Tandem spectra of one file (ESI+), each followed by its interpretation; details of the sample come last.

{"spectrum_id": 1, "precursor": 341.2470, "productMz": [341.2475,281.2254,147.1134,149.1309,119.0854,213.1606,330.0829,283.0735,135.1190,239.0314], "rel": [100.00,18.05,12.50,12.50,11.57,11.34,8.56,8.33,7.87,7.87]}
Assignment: The ion is C23H33O2+. Retention 4.3 min.

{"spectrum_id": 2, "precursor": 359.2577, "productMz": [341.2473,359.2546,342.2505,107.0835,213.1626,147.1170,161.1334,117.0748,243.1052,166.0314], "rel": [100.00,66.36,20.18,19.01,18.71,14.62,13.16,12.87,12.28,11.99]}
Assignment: Neutral losses: H2O to 341.2473. Tentative formulas, best first: C23H35O3+, score 0.91. Assuming C23H35O3+: fragments: 341.2473 C23H33O2+, 213.1626 C16H21+, 147.1170 C11H15+. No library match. Retention 4.3 min.

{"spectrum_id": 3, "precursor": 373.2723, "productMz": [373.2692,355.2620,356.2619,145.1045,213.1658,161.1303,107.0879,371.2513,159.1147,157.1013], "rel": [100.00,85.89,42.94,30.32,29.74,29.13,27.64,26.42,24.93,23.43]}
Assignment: Neutral losses: H2O to 355.2620. Fragments with one fitting formula: 157.1013 C12H13+. Formula: undetermined. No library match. Retention 4.3 min.

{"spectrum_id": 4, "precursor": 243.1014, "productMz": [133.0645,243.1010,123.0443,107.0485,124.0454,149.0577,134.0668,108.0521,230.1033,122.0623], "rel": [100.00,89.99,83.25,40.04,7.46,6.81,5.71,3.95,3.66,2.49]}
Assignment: Likely formula C15H14O3 ([M+H]+, ion C15H15O3+). This scan alone may not settle the call. Retention 4.3 min.
Ranked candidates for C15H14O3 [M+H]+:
- Equol, Oc1ccc(C2COc3cc(O)ccc3C2)cc1 24%
- 3-(3-hydroxyphenyl)-3,4-dihydro-2H-1-benzopyran-7-ol, Oc1cccc(C2COc3cc(O)ccc3C2)c1 8%
- 7,4'-Dihydroxyflavan, Oc1ccc(C2CCc3ccc(O)cc3O2)cc1 3%
- other 65%
Peak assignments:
- m/z 107.0485 C7H7O+ loss of C8H8O2
- m/z 123.0443 C7H7O2+ loss of C8H8O
- m/z 133.0645 C9H9O+ loss of C6H6O2
- m/z 243.1010 C15H15O3+ (precursor)

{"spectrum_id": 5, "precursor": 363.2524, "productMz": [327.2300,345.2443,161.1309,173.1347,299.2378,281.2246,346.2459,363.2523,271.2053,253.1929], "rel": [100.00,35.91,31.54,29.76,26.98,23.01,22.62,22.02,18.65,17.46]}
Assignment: Likely formula C22H34O4 ([M+H]+, ion C22H35O4+). Retention 4.4 min.

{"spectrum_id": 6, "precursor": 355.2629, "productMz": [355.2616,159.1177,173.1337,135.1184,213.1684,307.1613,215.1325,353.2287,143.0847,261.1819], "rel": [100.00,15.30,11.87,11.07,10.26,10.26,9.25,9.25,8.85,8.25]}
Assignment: Best ion formula, uncertain: C24H35O2+. Retention 4.4 min.

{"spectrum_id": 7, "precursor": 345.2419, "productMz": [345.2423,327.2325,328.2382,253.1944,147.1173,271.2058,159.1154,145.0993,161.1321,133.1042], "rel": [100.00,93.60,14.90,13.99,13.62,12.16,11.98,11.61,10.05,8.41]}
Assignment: The ion is C22H33O3+. This scan alone may not settle the call. Retention 4.4 min.
Peak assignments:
- m/z 147.1173 C11H15+ loss of C11H18O3
- m/z 161.1321 C12H17+ loss of C10H16O3
- m/z 253.1944 C19H25+ loss of C3H8O3
- m/z 271.2058 C19H27O+ loss of C3H6O2
- m/z 327.2325 C22H31O2+ loss of H2O
- m/z 345.2423 C22H33O3+ (precursor)

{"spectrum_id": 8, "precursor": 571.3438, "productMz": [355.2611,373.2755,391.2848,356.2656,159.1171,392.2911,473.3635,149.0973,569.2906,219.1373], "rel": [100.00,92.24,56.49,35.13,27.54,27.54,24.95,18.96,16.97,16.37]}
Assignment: Fragments with one fitting formula: 159.1171 C12H15+. Formula: undetermined. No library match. Retention 4.4 min.

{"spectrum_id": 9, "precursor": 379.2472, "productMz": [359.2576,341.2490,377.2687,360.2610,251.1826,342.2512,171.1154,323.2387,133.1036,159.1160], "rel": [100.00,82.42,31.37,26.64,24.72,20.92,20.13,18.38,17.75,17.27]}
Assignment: The ion is C22H35O5+. Some main peaks are unassigned, so the spectrum may be mixed. Retention 4.4 min.

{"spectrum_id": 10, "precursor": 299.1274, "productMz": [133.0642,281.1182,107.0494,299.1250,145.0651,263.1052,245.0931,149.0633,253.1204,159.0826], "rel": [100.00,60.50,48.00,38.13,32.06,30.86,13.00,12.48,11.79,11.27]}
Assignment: Tentatively Enterolactone, O=C1OCC(Cc2cccc(O)c2)C1Cc1cccc(O)c1 (C18H18O4, [M+H]+). This scan alone may not settle the call. Retention 4.5 min.
Ranked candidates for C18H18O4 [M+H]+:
- Enterolactone, O=C1OCC(Cc2cccc(O)c2)C1Cc1cccc(O)c1 53%
- other 47%
Peak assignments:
- m/z 107.0494 C7H7O+ loss of C11H12O3
- m/z 133.0642 C9H9O+ loss of C9H10O3
- m/z 145.0651 C10H9O+ loss of C8H10O3
- m/z 299.1250 C18H19O4+ (precursor)

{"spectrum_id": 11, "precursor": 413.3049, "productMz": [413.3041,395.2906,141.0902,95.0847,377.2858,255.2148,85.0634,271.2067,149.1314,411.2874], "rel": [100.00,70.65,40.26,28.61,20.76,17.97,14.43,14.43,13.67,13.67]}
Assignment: The ion is C27H41O3+. Retention 4.5 min.

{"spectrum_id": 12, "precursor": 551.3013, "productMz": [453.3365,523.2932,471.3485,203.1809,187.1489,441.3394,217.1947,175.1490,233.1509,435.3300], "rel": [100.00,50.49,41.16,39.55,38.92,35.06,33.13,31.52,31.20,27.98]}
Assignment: Best ion formula, uncertain: C30H47O7S+. This scan alone may not settle the call. Retention 4.5 min.

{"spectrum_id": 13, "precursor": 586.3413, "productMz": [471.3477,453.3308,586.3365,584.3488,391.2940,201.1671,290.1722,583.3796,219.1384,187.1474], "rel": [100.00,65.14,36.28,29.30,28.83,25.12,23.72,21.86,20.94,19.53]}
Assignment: Best ion formula, uncertain: C30H52NO8S+. This scan alone may not settle the call. Retention 4.5 min.

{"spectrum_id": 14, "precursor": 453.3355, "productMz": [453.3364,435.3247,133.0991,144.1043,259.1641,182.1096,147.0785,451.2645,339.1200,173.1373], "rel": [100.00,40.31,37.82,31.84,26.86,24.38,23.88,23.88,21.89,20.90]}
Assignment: Best ion formula, uncertain: C30H45O3+. Retention 4.6 min.

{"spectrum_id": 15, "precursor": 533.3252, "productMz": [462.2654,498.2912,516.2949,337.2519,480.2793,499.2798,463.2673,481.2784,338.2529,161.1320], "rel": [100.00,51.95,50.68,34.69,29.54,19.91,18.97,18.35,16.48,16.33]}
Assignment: Tentatively Taurocholic acid, CC(CCC(=O)NCCS(=O)(=O)O)C1CCC2C3C(O)CC4CC(O)CCC4(C)C3CC(O)C12C or a related isomer (C26H45NO7S, [M+NH4]+). Retention 4.6 min.

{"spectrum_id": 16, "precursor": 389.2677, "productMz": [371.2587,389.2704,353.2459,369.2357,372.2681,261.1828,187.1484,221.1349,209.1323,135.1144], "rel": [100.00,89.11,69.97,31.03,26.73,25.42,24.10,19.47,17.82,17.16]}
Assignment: Best ion formula, uncertain: C24H37O4+. Retention 4.6 min.

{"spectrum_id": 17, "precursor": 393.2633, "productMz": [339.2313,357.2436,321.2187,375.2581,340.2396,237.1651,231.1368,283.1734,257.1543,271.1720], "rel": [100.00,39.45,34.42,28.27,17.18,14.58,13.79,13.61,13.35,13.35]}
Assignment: Tentatively CC(CC(=O)O)C1CCC2C3C(=O)CC4CC(O)CCC4(C)C3CC(O)C12C or a related isomer (C23H36O5, [M+H]+). Retention 4.6 min.

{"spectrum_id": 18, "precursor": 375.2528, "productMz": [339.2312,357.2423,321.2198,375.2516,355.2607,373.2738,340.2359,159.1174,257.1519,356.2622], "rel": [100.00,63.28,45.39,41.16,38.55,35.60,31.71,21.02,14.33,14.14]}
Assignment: The ion is C23H35O4+. This scan alone may not settle the call. Retention 4.6 min.

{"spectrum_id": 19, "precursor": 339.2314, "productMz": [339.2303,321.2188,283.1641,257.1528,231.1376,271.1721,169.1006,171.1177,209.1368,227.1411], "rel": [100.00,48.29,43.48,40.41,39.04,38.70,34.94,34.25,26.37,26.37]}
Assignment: Best ion formula, uncertain: C23H31O2+. Retention 4.6 min.

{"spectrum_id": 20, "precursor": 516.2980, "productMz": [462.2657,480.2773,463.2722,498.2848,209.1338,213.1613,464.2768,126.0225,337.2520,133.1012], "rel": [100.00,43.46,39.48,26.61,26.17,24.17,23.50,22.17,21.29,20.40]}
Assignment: The ion is C26H46NO7S+. Class: Steroids and steroid derivatives. Retention 4.6 min.
Ranked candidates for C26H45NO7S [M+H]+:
- CC(CCC(=O)NCCS(=O)(=O)O)C1CCC2C3(O)CCC4CC(O)CCC4(C)C3CC(O)C12C 7%
- taurohyocholic acid, CC(CCC(=O)NCCS(=O)(=O)O)C1CCC2C3C(O)C(O)C4CC(O)CCC4(C)C3CCC12C 5%
- other 88%
Peak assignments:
- m/z 126.0225 C2H8NO3S+
- m/z 133.1012 C10H13+
- m/z 337.2520 C24H33O+ loss of C2H13NO6S
- m/z 462.2657 C26H40NO4S+ loss of 3 H2O
- m/z 463.2722 C23H43O7S+ loss of C3H3N
- m/z 480.2773 C26H42NO5S+ loss of 2 H2O

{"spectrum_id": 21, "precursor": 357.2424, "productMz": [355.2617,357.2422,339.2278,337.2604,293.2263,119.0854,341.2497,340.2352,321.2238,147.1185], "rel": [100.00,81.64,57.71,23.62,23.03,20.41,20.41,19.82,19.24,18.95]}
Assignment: Best ion formula, uncertain: C23H33O3+. Retention 4.6 min.

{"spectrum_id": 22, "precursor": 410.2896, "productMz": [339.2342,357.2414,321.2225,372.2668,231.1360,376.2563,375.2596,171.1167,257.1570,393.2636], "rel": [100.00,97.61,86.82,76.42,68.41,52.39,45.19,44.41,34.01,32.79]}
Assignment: Best ion formula, uncertain: C23H40NO5+. Retention 4.6 min.

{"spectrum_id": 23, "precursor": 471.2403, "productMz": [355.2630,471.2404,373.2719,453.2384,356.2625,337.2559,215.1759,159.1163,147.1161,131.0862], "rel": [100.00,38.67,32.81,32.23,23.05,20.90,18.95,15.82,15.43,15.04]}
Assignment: Best ion formula, uncertain: C24H39O7S+. Retention 4.6 min.

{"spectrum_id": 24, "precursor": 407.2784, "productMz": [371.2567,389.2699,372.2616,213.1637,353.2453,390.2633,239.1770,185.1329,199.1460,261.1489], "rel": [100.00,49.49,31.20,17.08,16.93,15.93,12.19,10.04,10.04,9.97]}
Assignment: [M+H]+ of C24H38O5; probably 3-alpha-7-beta-12-keto, CC(CCC(=O)O)C1CCC2C3C(O)CC4CC(O)CCC4(C)C3CC(=O)C12C or a near isomer. Retention 4.7 min.

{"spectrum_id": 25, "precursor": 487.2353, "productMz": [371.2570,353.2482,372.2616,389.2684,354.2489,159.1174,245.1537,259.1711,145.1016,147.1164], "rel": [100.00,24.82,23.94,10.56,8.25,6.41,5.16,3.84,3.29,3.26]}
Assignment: Best ion formula, uncertain: C24H39O8S+. This scan alone may not settle the call. Some main peaks are unassigned, so the spectrum may be mixed. Retention 4.7 min.

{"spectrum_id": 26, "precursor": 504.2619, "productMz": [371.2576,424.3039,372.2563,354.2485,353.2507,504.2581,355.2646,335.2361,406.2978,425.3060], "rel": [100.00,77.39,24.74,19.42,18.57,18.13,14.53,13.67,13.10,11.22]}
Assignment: Best ion formula, uncertain: C24H42NO8S+. Retention 4.7 min.

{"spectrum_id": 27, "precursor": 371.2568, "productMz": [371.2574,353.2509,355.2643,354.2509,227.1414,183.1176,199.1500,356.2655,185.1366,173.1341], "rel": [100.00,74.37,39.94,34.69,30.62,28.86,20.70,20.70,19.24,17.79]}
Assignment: The ion is C24H35O3+. This scan alone may not settle the call. Retention 4.7 min.

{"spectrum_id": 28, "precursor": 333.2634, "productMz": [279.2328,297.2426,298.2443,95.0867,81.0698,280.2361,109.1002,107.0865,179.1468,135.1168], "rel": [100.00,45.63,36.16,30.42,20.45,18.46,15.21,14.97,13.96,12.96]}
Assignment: Likely formula C18H36O5 ([M+H]+, ion C18H37O5+). Retention 4.8 min.

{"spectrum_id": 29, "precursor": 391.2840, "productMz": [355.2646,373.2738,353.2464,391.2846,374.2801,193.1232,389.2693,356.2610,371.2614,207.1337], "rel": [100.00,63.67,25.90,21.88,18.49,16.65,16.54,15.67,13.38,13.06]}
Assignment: The ion is C24H39O4+. Retention 4.8 min.

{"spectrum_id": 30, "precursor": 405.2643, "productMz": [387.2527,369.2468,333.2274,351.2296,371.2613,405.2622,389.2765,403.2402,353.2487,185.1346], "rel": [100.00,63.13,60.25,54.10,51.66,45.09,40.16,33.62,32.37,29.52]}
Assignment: Neutral losses: H2O to 387.2527. Formula: undetermined. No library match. Retention 4.9 min.

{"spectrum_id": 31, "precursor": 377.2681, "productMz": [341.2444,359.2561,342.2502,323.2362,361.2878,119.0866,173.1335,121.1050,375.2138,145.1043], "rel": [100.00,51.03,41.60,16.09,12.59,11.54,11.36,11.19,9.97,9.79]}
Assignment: The ion is C23H37O4+. Retention 4.9 min.

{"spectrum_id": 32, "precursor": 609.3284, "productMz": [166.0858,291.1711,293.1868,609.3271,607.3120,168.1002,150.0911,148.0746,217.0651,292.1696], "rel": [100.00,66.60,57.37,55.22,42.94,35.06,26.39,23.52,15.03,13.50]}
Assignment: Likely formula C33H44N4O7 ([M+H]+, ion C33H45N4O7+). Class: Tetrapyrroles and derivatives. This scan alone may not settle the call. Retention 4.9 min.
Peak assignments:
- m/z 150.0911 C9H12NO+
- m/z 166.0858 C9H12NO2+
- m/z 168.1002 C7H12N4O+•
- m/z 217.0651 C16H9O+
- m/z 292.1696 C20H22NO+
- m/z 609.3271 C33H45N4O7+ (precursor)

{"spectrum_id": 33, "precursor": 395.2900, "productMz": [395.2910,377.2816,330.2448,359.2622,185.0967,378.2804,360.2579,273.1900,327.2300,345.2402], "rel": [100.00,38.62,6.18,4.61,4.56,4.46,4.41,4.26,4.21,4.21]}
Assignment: Best ion formula, uncertain: C22H39N2O4+. Retention 4.9 min.

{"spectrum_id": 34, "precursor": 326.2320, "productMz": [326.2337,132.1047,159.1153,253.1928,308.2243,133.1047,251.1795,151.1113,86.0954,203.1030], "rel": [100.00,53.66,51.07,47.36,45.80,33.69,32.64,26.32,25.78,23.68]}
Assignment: Best ion formula, uncertain: C18H32NO4+. Some main peaks are unassigned, so the spectrum may be mixed. Retention 4.9 min.

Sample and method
Organism: Mus musculus
Instrument: maXis
Data set: CalTech murine model autism study
Accession: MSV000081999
